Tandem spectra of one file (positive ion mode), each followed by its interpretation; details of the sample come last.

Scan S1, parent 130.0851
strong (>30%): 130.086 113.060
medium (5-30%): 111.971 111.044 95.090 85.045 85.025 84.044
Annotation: The ion is C6H12NO2+. This scan alone may not settle the call. tR 0.9 min.

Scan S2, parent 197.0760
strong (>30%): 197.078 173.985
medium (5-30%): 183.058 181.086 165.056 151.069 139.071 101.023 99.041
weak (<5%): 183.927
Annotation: Best ion formula, uncertain: C8H14NaO4+. This scan alone may not settle the call. tR 0.8 min.

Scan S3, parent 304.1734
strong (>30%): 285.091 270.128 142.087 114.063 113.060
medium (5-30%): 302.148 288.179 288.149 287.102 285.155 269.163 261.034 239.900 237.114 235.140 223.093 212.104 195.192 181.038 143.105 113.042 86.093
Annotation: Best ion formula, uncertain: C14H26NO6+. This scan alone may not settle the call. Much of the strong signal is not assigned to this ion. tR 1.6 min.

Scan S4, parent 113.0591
strong (>30%): 113.061 [C6H9O2+ (precursor)]
medium (5-30%): 96.056 85.065 [C5H9O+ (loss of CO)]
Annotation: Ion C6H9O2+, likely [M+H]+ of C6H8O2; structure open. Estimated probability 0.78. tR 1.2 min.

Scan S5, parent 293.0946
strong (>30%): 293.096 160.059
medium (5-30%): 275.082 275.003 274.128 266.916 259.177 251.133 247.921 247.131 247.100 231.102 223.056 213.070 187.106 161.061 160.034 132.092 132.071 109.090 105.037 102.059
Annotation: The ion is C10H17N2O8+. This scan alone may not settle the call. tR 0.8 min.

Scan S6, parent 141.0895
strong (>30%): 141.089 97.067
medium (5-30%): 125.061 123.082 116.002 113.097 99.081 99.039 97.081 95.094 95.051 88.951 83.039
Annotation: Not annotated. tR 1.0 min.

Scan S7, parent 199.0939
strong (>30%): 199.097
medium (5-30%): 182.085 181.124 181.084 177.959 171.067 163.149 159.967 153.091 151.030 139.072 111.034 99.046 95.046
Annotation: Best ion formula, uncertain: C10H15O4+. This scan alone may not settle the call. tR 1.0 min.

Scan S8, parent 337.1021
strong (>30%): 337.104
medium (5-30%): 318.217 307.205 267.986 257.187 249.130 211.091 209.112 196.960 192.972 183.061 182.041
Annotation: Best ion formula, uncertain: C18H18NaO5+. This ion alone may not settle the call. tR 0.9 min.

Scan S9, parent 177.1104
strong (>30%): 177.111 [C8H17O4+ (precursor)] 161.065 159.101 [C8H15O3+ (loss of H2O)] 141.090 [C8H13O2+ (loss of 2 H2O)] 123.081 [C8H11O+ (loss of 3 H2O)] 97.064 [C6H9O+ (loss of C2H8O3)]
medium (5-30%): 159.073 143.071 [C7H11O3+ (loss of CH6O)] 142.093 141.965 141.119 141.020 137.027 125.964 117.028 111.048 101.060 [C5H9O2+ (loss of C3H8O2)] 95.082
Annotation: Ion C8H17O4+, likely [M+H]+ of C8H16O4; structure open. This scan alone may not settle the call. Estimated probability 0.89. tR 1.0 min.

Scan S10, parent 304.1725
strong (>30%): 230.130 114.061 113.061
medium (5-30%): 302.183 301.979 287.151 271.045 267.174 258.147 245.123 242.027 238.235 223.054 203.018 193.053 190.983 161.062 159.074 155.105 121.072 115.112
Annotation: Best ion formula, uncertain: C14H26NO6+. This scan alone may not settle the call. tR 1.0 min.

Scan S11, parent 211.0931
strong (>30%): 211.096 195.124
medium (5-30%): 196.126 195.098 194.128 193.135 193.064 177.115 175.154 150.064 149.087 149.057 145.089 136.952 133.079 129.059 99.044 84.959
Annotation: Best ion formula, uncertain: C9H16NaO4+. This ion alone may not settle the call. tR 1.0 min.

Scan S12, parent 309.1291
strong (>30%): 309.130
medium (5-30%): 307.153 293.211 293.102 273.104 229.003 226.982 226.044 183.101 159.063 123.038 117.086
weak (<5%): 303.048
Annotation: Best ion formula, uncertain: C14H22NaO6+. This ion alone may not settle the call. tR 1.5 min.

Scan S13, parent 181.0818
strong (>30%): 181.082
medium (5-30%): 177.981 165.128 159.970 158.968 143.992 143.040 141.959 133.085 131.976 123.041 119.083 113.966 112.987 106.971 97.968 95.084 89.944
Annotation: Best ion formula, uncertain: C8H14NaO3+. This ion alone may not settle the call. Much of the strong signal is not assigned to this ion. tR 1.1 min.

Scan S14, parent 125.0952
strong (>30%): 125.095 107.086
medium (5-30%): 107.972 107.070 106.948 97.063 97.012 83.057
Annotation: Best ion formula, uncertain: C8H13O+. tR 1.4 min.

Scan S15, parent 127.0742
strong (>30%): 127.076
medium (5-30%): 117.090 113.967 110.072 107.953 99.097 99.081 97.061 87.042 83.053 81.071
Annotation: The ion is C7H11O2+. This scan alone may not settle the call. tR 0.8 min.

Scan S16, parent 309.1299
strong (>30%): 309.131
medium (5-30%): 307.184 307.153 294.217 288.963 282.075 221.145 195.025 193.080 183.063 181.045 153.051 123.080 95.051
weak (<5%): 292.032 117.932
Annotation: Best ion formula, uncertain: C14H22NaO6+. This ion alone may not settle the call. tR 0.9 min.

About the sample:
Acquired on: maXis
Sample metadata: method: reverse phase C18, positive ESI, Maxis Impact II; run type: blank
Data set: Lululemon clothes study
Keywords: clothes, beauty
MassIVE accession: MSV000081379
